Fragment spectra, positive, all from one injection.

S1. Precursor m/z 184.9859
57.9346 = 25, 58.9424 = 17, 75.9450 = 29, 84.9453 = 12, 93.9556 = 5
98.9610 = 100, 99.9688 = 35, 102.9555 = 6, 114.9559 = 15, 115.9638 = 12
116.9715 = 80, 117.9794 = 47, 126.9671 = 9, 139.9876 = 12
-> Reads as inorganic or metal-containing ion. tR 843 s.

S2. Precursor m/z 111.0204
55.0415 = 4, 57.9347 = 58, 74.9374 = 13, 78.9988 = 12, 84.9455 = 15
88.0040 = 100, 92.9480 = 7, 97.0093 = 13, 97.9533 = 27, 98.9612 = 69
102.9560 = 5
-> Reads as inorganic or metal-containing ion. tR 844 s.

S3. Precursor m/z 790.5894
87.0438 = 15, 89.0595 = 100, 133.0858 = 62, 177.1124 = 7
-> Best ion formula, uncertain: C39H84NO14+. tR 844 s.
Annotated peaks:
m/z 87.0438 C4H7O2+
m/z 89.0595 C4H9O2+
m/z 133.0858 C6H13O3+
m/z 177.1124 C8H17O4+
Structure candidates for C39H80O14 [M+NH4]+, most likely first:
CCCCCCCCCCCCCOCCOCCOCCOCCOCCOCCOCCOCCOCCOCCOCCOCCOCCO 47%
something else 53%

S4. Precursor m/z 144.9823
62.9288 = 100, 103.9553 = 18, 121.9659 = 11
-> Reads as inorganic or metal-containing ion. tR 846 s.

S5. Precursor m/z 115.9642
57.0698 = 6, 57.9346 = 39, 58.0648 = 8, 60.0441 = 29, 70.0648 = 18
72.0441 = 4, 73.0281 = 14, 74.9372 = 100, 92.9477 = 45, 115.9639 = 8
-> Probably not a sample metabolite as such: nickel adduct ion, NiC2H4NO+. tR 847 s.

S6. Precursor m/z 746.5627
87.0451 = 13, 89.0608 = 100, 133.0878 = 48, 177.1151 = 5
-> Best ion formula, uncertain: C37H80NO13+. Another ion of the same compound would help confirm this. tR 847 s.

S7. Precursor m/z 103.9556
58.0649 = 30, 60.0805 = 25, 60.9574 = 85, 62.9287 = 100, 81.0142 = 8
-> Reads as inorganic or metal-containing ion. This scan alone may not settle the call. tR 847 s.

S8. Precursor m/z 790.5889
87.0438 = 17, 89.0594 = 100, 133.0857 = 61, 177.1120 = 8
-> Best ion formula, uncertain: C39H84NO14+. tR 847 s.
Annotated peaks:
m/z 87.0438 C4H7O2+
m/z 89.0594 C4H9O2+
m/z 133.0857 C6H13O3+
m/z 177.1120 C8H17O4+
Structure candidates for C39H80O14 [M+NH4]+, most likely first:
CCCCCCCCCCCCCOCCOCCOCCOCCOCCOCCOCCOCCOCCOCCOCCOCCOCCO 47%
something else 53%

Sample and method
Method: Orbitrap ID-X, LC-MS/MS
Run type: blank
Project: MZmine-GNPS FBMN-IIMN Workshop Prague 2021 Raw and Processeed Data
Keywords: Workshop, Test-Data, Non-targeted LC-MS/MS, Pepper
